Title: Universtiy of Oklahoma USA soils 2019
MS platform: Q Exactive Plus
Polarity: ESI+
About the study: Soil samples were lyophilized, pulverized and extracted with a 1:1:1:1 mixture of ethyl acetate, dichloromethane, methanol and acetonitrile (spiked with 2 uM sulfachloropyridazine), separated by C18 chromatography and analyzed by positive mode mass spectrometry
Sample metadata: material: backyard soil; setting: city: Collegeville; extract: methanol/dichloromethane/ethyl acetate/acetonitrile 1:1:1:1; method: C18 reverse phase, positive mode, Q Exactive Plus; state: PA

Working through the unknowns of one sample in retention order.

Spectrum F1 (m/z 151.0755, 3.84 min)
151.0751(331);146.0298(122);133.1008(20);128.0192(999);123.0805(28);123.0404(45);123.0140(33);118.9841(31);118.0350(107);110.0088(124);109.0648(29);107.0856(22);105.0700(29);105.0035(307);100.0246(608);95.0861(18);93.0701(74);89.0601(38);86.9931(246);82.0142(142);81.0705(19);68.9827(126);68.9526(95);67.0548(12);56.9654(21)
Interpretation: Best ion formula, uncertain: C9H11O2+. Much of the strong signal is not assigned to this ion.

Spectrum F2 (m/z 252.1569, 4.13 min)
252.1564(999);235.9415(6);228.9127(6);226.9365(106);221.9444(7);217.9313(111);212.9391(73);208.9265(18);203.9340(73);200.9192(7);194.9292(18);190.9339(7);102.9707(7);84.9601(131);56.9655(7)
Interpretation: Composition C12H23NNaO3+; not identified further. This ion alone may not settle the call.

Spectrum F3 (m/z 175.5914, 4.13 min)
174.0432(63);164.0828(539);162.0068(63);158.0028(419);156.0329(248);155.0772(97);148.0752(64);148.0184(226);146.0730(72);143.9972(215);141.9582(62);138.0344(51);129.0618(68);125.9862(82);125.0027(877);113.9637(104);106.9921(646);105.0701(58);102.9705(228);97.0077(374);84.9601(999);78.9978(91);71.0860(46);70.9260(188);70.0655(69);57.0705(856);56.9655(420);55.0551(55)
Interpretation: No confident match or formula.

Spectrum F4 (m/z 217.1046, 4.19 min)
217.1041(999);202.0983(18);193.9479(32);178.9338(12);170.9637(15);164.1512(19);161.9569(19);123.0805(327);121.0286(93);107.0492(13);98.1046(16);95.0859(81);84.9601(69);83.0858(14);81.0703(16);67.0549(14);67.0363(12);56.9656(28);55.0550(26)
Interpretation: Fragments with one fitting formula: 55.0550 C4H7+.

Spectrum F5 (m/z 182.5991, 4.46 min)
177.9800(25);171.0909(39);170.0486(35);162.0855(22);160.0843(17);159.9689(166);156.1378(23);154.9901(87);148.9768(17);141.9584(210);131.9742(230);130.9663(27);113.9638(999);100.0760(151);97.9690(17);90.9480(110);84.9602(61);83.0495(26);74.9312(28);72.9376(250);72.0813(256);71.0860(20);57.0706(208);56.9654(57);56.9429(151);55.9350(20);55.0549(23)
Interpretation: Likely inorganic or metal-containing ion.

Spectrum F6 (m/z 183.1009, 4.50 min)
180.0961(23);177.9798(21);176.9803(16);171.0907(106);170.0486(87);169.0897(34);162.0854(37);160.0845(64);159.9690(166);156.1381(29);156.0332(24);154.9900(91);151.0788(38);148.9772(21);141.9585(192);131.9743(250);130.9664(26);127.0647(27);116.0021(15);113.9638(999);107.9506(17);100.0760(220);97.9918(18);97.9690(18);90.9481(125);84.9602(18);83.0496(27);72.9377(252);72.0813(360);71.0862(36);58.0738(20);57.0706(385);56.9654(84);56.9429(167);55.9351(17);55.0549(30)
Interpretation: Best ion formula, uncertain: C10H15O3+. This spectrum alone may not be enough to confirm it. Much of the strong signal is not assigned to this ion.

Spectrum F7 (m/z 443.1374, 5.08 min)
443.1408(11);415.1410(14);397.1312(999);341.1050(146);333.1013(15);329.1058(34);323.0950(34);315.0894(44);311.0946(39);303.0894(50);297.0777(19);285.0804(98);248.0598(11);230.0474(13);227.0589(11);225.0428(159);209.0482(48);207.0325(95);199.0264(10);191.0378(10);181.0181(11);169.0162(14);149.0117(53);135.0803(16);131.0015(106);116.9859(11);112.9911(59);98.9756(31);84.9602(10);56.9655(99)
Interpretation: Mass differences fit CH2O2 to 397.1312. Tentative formulas, best first: C22H24N2O6P+, score 0.35; C23H24ClN2O5+, score 0.08.

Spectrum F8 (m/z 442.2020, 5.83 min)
442.2020(999) <C29H24N5+ precursor>;416.4552(13);248.1177(81) <C16H14N3+>;220.0863(19);195.0915(735) <C13H11N2+>;191.9278(13);130.0650(140) <C9H8N+>;128.1534(10);128.1423(10);119.0606(125) <C7H7N2+>;92.0499(212) <C6H6N+>;65.0391(25)
Interpretation: Likely formula C29H23N5 ([M+H]+, ion C29H24N5+). A better scan would help confirm this.

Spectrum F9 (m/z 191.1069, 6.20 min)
191.1066(999) <C12H15O2+ precursor>;173.0960(21);168.0243(73);167.9769(54);167.9636(14);165.0911(14);161.0960(15);150.0141(50);149.1326(10);149.0960(10);147.0803(58) <C10H11O+ loss of C2H4O>;145.0643(15);140.0297(108);139.9821(60);135.1163(97) <C10H15+ loss of C2O2>;135.0804(834) <C9H11O+ loss of C3H4O>;121.1012(21);119.0854(41) <C9H11+ loss of C3H4O2>;117.0696(13);116.9663(45);107.0857(38) <C8H11+ loss of C4H4O2>;107.0494(390) <C7H7O+ loss of C5H8O>;105.9632(80);105.0703(34) <C8H9+ loss of C4H6O2>;95.0859(10);95.0495(83) <C6H7O+ loss of C6H8O>;93.0702(19);91.0546(57) <C7H7+>;84.9599(9);83.0862(9);79.0546(9);69.9346(39);69.9305(36);57.0706(16);57.0342(45) <C3H5O+>;56.9655(34)
Interpretation: Likely formula C12H14O2 ([M+H]+, ion C12H15O2+).

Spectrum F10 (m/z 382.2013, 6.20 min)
382.2001(857) <C23H28NO4+ precursor>;232.1325(95) <C14H18NO2+>;191.1065(999) <C12H15O2+>;173.0960(136) <C12H13O+>;161.0960(65) <C11H13O+>;147.0803(52) <C10H11O+>;145.0648(25);135.0804(726) <C9H11O+>;119.0852(15);117.0697(15);116.9859(14);107.0493(280) <C7H7O+>;105.0701(32);105.0337(72) <C7H5O+>;98.9758(25);98.0603(40);95.0494(63) <C6H7O+>;91.0544(43) <C7H7+>;79.0548(12);70.0095(37);67.0547(10);57.0340(13);56.0502(133) <C3H6N+>
Interpretation: Likely formula C23H27NO4 ([M+H]+, ion C23H28NO4+).
Candidates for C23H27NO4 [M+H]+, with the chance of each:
- C=C1NCC(COc2ccc(C(C)(C)c3ccc(OCC4CO4)cc3)cc2)O1 (in silico): 6%
- CC(=O)N1CC(Oc2ccc(C(C)(C)c3ccc(OCC4CO4)cc3)cc2)C1 (in silico): 5%
- none of these: 89%

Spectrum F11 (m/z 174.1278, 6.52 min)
174.1276(999) <C12H16N+ precursor>;159.1040(71);158.0965(23);151.0177(86);150.0141(65);146.0963(792) <C10H12N+ loss of C2H4>;145.0882(21);144.0804(22);140.0028(12);134.0965(122) <C9H12N+ loss of C3H4>;133.0071(16);132.0808(212) <C9H10N+ loss of C3H6>;131.0730(63);130.9973(23);125.9867(12);125.0729(24);123.0226(63);122.0194(110);121.9922(14);118.0652(272) <C8H8N+ loss of C4H8>;117.9976(55);117.0571(22);106.0654(18);102.9703(25);99.9873(112);99.0037(47);93.0578(17);91.0547(13);86.0966(46) <C5H12N+ loss of C7H4>;84.9601(269);72.0813(20);71.0198(23);64.9244(12);58.9611(105);57.0705(14);56.9655(15)
Interpretation: Best ion formula, uncertain: C12H16N+. This spectrum alone may not be enough to confirm it.

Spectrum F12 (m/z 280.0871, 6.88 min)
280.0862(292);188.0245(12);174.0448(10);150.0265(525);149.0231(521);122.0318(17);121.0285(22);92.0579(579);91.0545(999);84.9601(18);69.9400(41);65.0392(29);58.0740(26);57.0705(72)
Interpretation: Fragments with one fitting formula: 57.0705 C4H9+.

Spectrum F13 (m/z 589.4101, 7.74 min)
427.3562(62) <C29H47O2+>;409.3459(999) <C29H45O+>;271.2056(10);157.1009(27);107.0857(23);107.0492(44) <C7H7O+>;105.0698(12);97.1015(34);95.0858(12);93.0700(11);85.0286(22);83.0859(236) <C6H11+>;81.0703(257) <C6H9+>;79.0547(36);69.0704(101) <C5H9+>;57.0705(31);55.0550(113) <C4H7+>
Interpretation: [M+H]+ of C35H56O7; a weak lead is CCC(C=CC(C)C1CCC2C3C(=O)C=C4CC(OC5OC(CO)C(O)C(O)C5O)CCC4(C)C3CCC12C)C(C)C or something close to it.
Candidates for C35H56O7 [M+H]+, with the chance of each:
- CCC(C=CC(C)C1CCC2C3C(=O)C=C4CC(OC5OC(CO)C(O)C(O)C5O)CCC4(C)C3CCC12C)C(C)C: 40%
- COC12CC=C3C(=CCC4(C)C3CCC4C(C)C=CC(C)C(C)C)C1(C)CCC(OC1OC(CO)C(O)C(O)C1O)C2: 5%
- none of these: 55%

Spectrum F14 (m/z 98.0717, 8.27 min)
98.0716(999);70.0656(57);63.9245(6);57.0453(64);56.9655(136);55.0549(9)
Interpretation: Fragments with one fitting formula: 70.0656 C4H8N+, 57.0453 C2H5N2+, 55.0549 C4H7+. Commonly read as 70.0656 (proline immonium), though other structures fit.

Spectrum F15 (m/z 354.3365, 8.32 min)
354.3368(999) <C22H44NO2+ precursor>;308.8967(70);290.6885(72);116.1072(923) <C6H14NO+>;99.0810(107) <C6H11O+>;98.0967(422) <C6H12N+>;97.1014(137) <C7H13+>;95.0860(261) <C7H11+>;91.0550(50) <C7H7+>;83.0857(60) <C6H11+>;81.0704(637) <C6H9+>;71.0862(83) <C5H11+>;69.9867(55);69.0705(114) <C5H9+>;67.0548(75) <C5H7+>;60.0454(97) <C2H6NO+>;58.9286(61);57.0706(301) <C4H9+>;55.0549(89) <C4H7+>
Interpretation: [M+H]+ of C22H43NO2; a weak lead is N-(6-oxohexyl)hexadecanamide, CCCCCCCCCCCCCCCC(=O)NCCCCCC=O or something close to it.
Candidates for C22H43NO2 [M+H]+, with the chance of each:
- N-(6-oxohexyl)hexadecanamide, CCCCCCCCCCCCCCCC(=O)NCCCCCC=O: 63%
- none of these: 37%

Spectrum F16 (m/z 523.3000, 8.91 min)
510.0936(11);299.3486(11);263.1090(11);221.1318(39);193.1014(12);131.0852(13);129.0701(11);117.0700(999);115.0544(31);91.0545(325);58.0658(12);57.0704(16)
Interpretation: Fragments with one fitting formula: 117.0700 C9H9+, 91.0545 C7H7+. Commonly read as 91.0545 (benzyl or tropylium), though other structures fit. Tentative formulas, best first: C27H43N2O8+, score 0.17.
